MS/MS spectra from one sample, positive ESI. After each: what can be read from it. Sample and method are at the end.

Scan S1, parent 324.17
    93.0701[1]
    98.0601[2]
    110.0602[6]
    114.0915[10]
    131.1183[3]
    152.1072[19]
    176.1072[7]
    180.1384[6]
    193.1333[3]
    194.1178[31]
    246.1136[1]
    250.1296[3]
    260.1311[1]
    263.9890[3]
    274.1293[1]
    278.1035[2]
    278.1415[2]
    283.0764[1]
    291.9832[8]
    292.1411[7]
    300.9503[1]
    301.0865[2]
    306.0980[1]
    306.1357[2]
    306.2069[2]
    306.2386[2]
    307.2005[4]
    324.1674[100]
Fragments with one fitting formula: 152.1072 C9H14NO+, 131.1183 C6H15N2O+, 114.0915 C6H12NO+. Formula: undetermined. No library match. RT 4.4 min.

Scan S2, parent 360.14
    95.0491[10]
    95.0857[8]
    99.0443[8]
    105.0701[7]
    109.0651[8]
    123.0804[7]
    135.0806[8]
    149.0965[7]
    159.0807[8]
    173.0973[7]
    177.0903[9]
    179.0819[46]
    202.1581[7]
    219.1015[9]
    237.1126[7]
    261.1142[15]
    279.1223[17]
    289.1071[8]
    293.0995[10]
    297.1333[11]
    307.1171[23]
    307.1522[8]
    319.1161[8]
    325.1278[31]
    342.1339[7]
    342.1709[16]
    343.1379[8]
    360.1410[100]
Fragments with one fitting formula: 149.0965 C10H13O+, 135.0806 C9H11O+, 109.0651 C7H9O+, 105.0701 C8H9+, 99.0443 C5H7O2+, 95.0857 C7H11+. Formula: undetermined. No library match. RT 4.4 min.

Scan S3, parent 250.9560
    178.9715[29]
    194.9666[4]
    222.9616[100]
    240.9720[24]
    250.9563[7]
Likely inorganic or metal-containing ion. (p = 0.80). RT 4.4 min.

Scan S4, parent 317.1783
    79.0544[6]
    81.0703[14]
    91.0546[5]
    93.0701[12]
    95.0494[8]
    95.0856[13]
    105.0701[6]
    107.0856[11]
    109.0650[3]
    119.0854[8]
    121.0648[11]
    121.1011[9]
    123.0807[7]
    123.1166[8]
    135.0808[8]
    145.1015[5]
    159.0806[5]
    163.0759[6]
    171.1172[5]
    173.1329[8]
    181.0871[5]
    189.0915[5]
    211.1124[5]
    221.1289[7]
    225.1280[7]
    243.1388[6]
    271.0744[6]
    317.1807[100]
Fragments with one fitting formula: 173.1329 C13H17+, 171.1172 C13H15+, 145.1015 C11H13+, 123.1166 C9H15+, 123.0807 C8H11O+, 121.1011 C9H13+, 119.0854 C9H11+, 109.0650 C7H9O+, 107.0856 C8H11+, 105.0701 C8H9+, 95.0856 C7H11+, 95.0494 C6H7O+, 93.0701 C7H9+, 91.0546 C7H7+, 81.0703 C6H9+, 79.0544 C6H7+. Commonly read as 91.0546 (benzyl or tropylium), though other structures fit. Formula: undetermined. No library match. RT 4.4 min.

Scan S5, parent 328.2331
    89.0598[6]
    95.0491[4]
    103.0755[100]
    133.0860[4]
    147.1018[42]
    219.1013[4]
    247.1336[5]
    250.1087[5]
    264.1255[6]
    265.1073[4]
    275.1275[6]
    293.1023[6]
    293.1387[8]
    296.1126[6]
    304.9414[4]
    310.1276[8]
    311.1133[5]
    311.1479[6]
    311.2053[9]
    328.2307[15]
Fragments with one fitting formula: 103.0755 C5H11O2+, 89.0598 C4H9O2+. Formula: undetermined. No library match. RT 4.5 min.

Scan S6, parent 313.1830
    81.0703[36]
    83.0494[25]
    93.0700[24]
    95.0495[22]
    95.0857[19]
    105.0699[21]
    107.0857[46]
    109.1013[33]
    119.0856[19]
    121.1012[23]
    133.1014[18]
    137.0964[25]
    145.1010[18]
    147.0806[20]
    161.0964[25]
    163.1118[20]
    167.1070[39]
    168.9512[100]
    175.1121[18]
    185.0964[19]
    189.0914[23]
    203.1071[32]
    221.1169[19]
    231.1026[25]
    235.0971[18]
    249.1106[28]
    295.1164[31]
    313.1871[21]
Fragments with one fitting formula: 137.0964 C9H13O+, 133.1014 C10H13+, 121.1012 C9H13+, 119.0856 C9H11+, 109.1013 C8H13+, 107.0857 C8H11+, 105.0699 C8H9+, 95.0857 C7H11+, 95.0495 C6H7O+, 93.0700 C7H9+, 83.0494 C5H7O+, 81.0703 C6H9+. Formula: undetermined. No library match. RT 4.5 min.

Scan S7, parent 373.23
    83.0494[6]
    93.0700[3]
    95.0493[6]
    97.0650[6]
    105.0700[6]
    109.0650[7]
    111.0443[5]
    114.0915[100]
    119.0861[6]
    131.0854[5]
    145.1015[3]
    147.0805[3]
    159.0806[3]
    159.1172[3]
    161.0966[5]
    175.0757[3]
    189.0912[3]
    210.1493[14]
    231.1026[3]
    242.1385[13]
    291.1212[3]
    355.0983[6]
Fragments with one fitting formula: 119.0861 C9H11+, 114.0915 C6H12NO+, 111.0443 C6H7O2+, 109.0650 C7H9O+, 105.0700 C8H9+, 97.0650 C6H9O+, 95.0493 C6H7O+, 83.0494 C5H7O+. Formula: undetermined. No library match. RT 4.5 min.

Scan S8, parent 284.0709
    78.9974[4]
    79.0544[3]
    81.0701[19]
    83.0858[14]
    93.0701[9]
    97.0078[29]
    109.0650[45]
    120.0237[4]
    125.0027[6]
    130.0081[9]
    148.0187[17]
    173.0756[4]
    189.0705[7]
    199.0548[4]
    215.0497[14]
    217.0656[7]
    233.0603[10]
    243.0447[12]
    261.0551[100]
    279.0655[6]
Fragments with one fitting formula: 109.0650 C7H9O+, 93.0701 C7H9+, 83.0858 C6H11+, 81.0701 C6H9+. Formula: undetermined. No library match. RT 4.5 min.

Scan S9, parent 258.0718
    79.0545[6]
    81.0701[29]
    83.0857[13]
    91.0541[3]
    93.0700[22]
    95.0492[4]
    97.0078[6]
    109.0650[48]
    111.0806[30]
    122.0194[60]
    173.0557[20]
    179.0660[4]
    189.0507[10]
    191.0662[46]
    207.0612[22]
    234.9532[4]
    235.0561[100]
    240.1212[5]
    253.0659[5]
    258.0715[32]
Fragments with one fitting formula: 173.0557 C6H9N2O4+, 93.0700 C7H9+, 79.0545 C6H7+. Formula: undetermined. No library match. RT 4.5 min.

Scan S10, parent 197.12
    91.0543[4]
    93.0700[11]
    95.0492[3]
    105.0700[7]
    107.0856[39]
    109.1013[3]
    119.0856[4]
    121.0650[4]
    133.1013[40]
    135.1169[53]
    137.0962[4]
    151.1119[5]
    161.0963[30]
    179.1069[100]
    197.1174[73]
Formula: undetermined. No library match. RT 4.5 min.

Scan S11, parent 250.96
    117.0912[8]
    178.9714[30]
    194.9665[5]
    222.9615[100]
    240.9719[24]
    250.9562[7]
Likely inorganic or metal-containing ion. (p = 0.80). RT 4.5 min.

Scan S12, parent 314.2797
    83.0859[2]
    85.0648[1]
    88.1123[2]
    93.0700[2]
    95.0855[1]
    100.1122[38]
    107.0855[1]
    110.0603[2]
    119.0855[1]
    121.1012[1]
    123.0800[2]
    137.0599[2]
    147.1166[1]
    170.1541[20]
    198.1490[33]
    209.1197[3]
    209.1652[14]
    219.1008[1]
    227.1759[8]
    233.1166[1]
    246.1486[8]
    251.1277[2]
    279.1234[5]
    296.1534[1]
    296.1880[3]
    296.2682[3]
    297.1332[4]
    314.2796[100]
Fragments with one fitting formula: 100.1122 C6H14N+. Formula: undetermined. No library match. RT 4.6 min.

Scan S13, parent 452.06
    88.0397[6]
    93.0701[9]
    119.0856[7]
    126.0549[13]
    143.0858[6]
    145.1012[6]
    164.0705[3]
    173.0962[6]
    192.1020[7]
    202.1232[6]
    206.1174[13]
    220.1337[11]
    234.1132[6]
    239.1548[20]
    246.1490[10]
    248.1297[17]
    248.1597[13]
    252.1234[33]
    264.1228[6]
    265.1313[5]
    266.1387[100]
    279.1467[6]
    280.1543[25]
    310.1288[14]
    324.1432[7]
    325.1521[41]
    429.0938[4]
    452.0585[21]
Fragments with one fitting formula: 145.1012 C11H13+, 143.0858 C11H11+, 119.0856 C9H11+, 93.0701 C7H9+, 88.0397 C3H6NO2+. Formula: undetermined. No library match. RT 4.6 min.

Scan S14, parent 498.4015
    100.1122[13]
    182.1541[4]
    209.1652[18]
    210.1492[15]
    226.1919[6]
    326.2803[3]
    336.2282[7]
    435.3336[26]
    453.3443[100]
Fragments with one fitting formula: 100.1122 C6H14N+. Formula: undetermined. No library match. RT 4.6 min.

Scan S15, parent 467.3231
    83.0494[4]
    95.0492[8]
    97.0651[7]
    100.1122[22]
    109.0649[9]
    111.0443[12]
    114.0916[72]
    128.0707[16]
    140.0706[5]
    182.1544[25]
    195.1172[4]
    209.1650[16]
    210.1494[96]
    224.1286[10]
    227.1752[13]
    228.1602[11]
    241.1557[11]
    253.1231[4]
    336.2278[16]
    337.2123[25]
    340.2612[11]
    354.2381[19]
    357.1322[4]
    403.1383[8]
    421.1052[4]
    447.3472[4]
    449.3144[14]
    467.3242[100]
Fragments with one fitting formula: 114.0916 C6H12NO+, 111.0443 C6H7O2+, 109.0649 C7H9O+, 100.1122 C6H14N+, 97.0651 C6H9O+. Formula: undetermined. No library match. RT 4.7 min.

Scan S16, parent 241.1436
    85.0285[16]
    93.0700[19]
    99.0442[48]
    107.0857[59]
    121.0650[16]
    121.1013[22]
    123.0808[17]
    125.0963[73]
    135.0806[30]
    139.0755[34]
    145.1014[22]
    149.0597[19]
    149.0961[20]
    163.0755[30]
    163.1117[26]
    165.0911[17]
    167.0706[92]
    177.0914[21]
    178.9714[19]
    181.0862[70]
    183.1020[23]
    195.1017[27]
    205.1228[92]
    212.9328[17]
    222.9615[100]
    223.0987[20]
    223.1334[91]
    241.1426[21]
Fragments with one fitting formula: 125.0963 C8H13O+, 123.0808 C8H11O+, 121.1013 C9H13+, 121.0650 C8H9O+, 107.0857 C8H11+, 99.0442 C5H7O2+, 93.0700 C7H9+, 85.0285 C4H5O2+. Formula: undetermined. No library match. RT 4.7 min.

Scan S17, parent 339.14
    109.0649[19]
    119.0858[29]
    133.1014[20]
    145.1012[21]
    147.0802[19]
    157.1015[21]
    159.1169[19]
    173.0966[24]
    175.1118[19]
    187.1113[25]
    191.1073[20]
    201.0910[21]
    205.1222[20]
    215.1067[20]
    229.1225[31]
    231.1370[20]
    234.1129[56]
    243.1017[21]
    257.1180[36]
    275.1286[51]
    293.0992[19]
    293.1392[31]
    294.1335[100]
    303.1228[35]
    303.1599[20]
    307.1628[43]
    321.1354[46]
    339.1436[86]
Fragments with one fitting formula: 159.1169 C12H15+, 157.1015 C12H13+, 145.1012 C11H13+, 133.1014 C10H13+, 119.0858 C9H11+. Formula: undetermined. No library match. RT 4.7 min.

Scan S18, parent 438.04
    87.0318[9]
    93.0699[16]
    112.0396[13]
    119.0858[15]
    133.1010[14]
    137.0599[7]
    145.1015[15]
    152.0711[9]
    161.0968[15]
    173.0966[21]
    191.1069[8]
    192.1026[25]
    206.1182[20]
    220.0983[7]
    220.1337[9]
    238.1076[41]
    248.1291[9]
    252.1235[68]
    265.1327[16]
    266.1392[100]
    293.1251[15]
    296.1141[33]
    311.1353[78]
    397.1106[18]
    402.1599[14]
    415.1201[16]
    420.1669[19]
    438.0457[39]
Fragments with one fitting formula: 152.0711 C8H10NO2+, 145.1015 C11H13+, 133.1010 C10H13+, 119.0858 C9H11+, 112.0396 C5H6NO2+, 93.0699 C7H9+. Formula: undetermined. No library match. RT 4.7 min.

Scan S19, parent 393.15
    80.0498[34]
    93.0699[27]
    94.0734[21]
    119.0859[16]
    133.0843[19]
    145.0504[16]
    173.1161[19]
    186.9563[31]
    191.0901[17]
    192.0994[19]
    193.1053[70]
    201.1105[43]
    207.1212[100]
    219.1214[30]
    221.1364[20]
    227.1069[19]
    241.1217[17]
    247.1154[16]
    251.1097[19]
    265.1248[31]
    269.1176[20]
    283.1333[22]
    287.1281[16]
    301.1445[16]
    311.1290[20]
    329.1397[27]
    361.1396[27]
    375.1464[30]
Fragments with one fitting formula: 119.0859 C9H11+, 93.0699 C7H9+, 80.0498 C5H6N+. Formula: undetermined. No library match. RT 4.7 min.

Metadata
Species named by the depositors: Pseudonitzschia
Acquired on: Q-Exactive
Setting: coastal seawater site
Extract: unfiltered
Material: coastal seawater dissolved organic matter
Title: Pseudonitzschia Metabolomes
